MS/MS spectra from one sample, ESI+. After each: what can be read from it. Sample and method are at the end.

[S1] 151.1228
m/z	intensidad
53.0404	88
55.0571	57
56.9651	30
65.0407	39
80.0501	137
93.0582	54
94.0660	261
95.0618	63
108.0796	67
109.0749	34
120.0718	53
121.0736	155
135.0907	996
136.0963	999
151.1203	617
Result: Small ions: 94.0660 C6H8N+, 80.0501 C5H6N+. Observed at 8.4 min.

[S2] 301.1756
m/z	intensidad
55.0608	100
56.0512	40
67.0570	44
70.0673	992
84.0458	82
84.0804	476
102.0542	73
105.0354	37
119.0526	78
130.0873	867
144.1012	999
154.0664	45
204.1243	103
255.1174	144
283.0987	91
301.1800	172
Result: Ion C14H25N2O5+, likely [M+H]+ of C14H24N2O5; structure open. Likely class: Carboxylic acids and derivatives. Observed at 8.5 min.
Peak assignments: m/z 84.0804 C5H10N+; m/z 102.0542 C4H8NO2+; m/z 130.0873 C6H12NO2+; m/z 144.1012 C7H14NO2+; m/z 154.0664 C11H8N+; m/z 204.1243 C9H18NO4+ (C5H7NO lost)

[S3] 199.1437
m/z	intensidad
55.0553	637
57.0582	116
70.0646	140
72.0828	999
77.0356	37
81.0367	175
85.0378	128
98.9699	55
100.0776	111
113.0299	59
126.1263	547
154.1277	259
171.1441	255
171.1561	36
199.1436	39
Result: Ion formula C10H19N2O2+; adduct and structure open. A better scan would help confirm this. Much of the strong signal is not assigned to this ion. Observed at 8.4 min.

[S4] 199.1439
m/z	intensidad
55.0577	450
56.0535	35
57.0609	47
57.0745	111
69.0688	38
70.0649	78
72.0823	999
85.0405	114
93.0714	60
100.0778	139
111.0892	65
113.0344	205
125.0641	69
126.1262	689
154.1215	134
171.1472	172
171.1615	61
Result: Ion formula C10H19N2O2+; adduct and structure open. A better scan would help confirm this. Observed at 8.5 min.

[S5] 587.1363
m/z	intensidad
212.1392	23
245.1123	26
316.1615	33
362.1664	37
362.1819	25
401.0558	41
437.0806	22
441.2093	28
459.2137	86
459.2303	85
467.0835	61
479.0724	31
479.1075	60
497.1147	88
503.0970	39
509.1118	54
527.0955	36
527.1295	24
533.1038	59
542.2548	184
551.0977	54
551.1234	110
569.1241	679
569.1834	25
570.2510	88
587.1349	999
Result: Ion C26H28NaO14+, likely [M+Na]+ of C26H28O14; structure open. A better scan would help confirm this. Observed at 8.5 min.
Peak assignments: m/z 509.1118 C26H21O11+ (H7NaO3 lost); m/z 569.1241 C26H26NaO13+ (H2O lost); m/z 587.1349 precursor
Structure candidates for C26H28O14 [M+Na]+, most likely first: Schaftoside, O=c1cc(-c2ccc(O)cc2)oc2c(C3OCC(O)C(O)C3O)c(O)c(C3OC(CO)C(O)C(O)C3O)c(O)c12 0.13; Apigenin 6-C-glucoside 8-C-arabinoside, O=c1cc(-c2ccc(O)cc2)oc2c(C3OC(CO)C(O)C3O)c(O)c(C3OC(CO)C(O)C(O)C3O)c(O)c12 0.09; Isoschaftoside, O=c1cc(-c2ccc(O)cc2)oc2c(C3OC(CO)C(O)C(O)C3O)c(O)c(C3OCC(O)C(O)C3O)c(O)c12 0.04; CC(O)C(O)C(O)C(=O)c1c(O)c(C2OC(CO)C(O)C(O)C2O)c(O)c2c(=O)cc(-c3ccc(O)cc3)oc12 0.03; something else 0.71

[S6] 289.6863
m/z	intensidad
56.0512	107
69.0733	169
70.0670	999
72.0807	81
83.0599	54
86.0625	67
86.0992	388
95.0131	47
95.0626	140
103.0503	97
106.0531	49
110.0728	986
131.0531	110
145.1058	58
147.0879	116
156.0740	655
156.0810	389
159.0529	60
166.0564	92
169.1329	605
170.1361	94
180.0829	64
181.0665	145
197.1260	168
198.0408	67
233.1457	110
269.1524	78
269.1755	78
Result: Small ions: 83.0599 C4H7N2+, 72.0807 C4H10N+. Observed at 8.4 min.

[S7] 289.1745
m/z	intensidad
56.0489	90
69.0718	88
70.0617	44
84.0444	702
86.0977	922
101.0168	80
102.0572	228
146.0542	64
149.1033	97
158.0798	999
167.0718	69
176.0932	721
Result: Tentative composition C13H25N2O5+. This spectrum alone may not be enough to confirm it. Observed at 8.3 min.

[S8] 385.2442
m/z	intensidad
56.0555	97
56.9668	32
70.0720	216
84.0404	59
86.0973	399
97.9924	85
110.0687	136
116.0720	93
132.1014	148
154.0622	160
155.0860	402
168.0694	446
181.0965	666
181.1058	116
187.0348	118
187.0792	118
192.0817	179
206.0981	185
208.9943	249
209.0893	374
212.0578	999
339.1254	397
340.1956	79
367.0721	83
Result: Small ions: 155.0860 C12H11+, 86.0973 C5H12N+. Possible markers: 86.0973 (leucine or isoleucine immonium). Observed at 8.3 min.

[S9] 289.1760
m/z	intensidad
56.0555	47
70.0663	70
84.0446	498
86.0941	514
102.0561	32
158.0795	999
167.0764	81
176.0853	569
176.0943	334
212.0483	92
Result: Tentative composition C13H25N2O5+. This spectrum alone may not be enough to confirm it. Much of the strong signal is not assigned to this ion. Observed at 8.3 min.

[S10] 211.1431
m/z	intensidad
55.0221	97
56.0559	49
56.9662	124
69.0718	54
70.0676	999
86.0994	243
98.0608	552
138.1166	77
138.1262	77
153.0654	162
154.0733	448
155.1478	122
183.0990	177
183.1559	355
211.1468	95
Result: Ion formula C11H19N2O2+; adduct and structure open. Much of the strong signal is not assigned to this ion. Observed at 8.4 min.

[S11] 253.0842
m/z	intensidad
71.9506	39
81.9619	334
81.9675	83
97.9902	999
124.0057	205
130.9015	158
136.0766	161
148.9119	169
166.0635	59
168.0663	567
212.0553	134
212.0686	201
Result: Small ions: 168.0663 C8H10NO3+, 136.0766 C8H10NO+. Possible markers: 136.0766 (tyrosine immonium). Observed at 8.3 min.

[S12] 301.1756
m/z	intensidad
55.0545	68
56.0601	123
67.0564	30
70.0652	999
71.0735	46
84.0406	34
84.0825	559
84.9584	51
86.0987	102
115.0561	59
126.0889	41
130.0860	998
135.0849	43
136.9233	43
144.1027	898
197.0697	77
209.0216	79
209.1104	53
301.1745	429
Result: Ion C14H25N2O5+, likely [M+H]+ of C14H24N2O5; structure open. Likely class: Carboxylic acids and derivatives. Observed at 8.4 min.
Peak assignments: m/z 55.0545 C4H7+; m/z 70.0652 C4H8N+; m/z 130.0860 C6H12NO2+; m/z 144.1027 C7H14NO2+; m/z 301.1745 precursor

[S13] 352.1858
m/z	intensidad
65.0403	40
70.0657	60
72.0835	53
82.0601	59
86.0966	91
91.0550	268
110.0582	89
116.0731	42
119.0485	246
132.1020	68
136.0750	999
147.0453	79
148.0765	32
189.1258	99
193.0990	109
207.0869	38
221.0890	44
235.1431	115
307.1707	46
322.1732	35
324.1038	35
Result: [M+H]+ of C17H25N3O5; a weak lead is Tyr-Gly-Leu, CC(C)CC(NC(=O)CNC(=O)C(N)Cc1ccc(O)cc1)C(=O)O or something close to it. Observed at 8.4 min.
Peak assignments: m/z 70.0657 C4H8N+; m/z 86.0966 C5H12N+; m/z 91.0550 C7H7+; m/z 119.0485 C8H7O+; m/z 132.1020 C6H14NO2+; m/z 136.0750 C8H10NO+; m/z 147.0453 C9H7O2+; m/z 235.1431 C13H19N2O2+
Structure candidates for C17H25N3O5 [M+H]+, most likely first: Tyr-Gly-Leu, CC(C)CC(NC(=O)CNC(=O)C(N)Cc1ccc(O)cc1)C(=O)O 0.24; Tyr-Gly-Ile, CCC(C)C(NC(=O)CNC(=O)C(N)Cc1ccc(O)cc1)C(=O)O 0.07; something else 0.69

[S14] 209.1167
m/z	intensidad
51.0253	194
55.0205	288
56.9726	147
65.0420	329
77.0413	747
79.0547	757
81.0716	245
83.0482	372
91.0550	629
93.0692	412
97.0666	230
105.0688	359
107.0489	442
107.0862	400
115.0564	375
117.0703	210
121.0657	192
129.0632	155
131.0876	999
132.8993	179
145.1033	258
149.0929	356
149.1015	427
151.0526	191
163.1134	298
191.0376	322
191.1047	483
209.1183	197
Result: Ion formula C12H17O3+; adduct and structure open. Much of the strong signal is not assigned to this ion. Observed at 8.4 min.

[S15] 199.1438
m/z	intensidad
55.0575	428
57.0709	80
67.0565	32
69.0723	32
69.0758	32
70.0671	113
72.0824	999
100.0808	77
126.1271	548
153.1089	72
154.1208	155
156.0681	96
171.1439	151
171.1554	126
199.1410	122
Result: Ion formula C10H19N2O2+; adduct and structure open. A better scan would help confirm this. Much of the strong signal is not assigned to this ion. Observed at 8.5 min.

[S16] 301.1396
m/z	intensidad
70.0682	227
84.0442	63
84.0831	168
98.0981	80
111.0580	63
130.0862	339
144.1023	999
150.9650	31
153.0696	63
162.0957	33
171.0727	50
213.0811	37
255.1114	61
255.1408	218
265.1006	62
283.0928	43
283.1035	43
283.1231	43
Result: Ion C13H21N2O6+, likely [M+H]+ of C13H20N2O6; structure open. Likely class: Carboxylic acids and derivatives. A better scan would help confirm this. Observed at 8.4 min.
Peak assignments: m/z 84.0442 C4H6NO+; m/z 130.0862 C6H12NO2+; m/z 144.1023 C7H14NO2+; m/z 153.0696 C12H9+

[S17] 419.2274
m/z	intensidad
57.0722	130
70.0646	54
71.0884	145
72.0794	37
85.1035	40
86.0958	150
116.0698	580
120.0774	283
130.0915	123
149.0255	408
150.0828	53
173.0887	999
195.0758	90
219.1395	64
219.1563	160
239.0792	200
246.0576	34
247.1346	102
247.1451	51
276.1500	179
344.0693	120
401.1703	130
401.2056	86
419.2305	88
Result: Tentative composition C21H31N4O5+. A better scan would help confirm this. Observed at 8.5 min.
Peak assignments: m/z 70.0646 C4H8N+; m/z 86.0958 C5H12N+; m/z 120.0774 C3H10N3O2+; m/z 195.0758 C9H11N2O3+; m/z 219.1395 C14H19O2+; m/z 247.1346 C15H19O3+; m/z 247.1451 C14H19N2O2+; m/z 276.1500 C18H18N3+; m/z 419.2305 precursor

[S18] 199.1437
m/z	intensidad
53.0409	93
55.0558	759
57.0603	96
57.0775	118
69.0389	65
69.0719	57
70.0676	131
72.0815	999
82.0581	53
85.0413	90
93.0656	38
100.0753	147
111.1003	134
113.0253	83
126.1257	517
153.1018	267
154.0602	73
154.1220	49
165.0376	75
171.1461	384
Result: Ion formula C10H19N2O2+; adduct and structure open. A better scan would help confirm this. Observed at 8.4 min.

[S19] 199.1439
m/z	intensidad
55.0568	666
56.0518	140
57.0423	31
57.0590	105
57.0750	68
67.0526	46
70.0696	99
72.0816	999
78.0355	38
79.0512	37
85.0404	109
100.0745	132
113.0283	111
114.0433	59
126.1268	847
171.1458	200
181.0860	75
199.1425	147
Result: Ion formula C10H19N2O2+; adduct and structure open. A better scan would help confirm this. Observed at 8.5 min.

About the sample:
Source given for the study: vinegar
Instrument: Agilent 5977B,  TripleTOF5600
Run details: material: commercial vinegar
Title: Comprehensive Metabolomic Comparison of Five Cereal Vinegars Using Non-Targeted and Chemical Isotope Labeling LC-MS Analysis
Keywords: GC-MS, LC-MS
MassIVE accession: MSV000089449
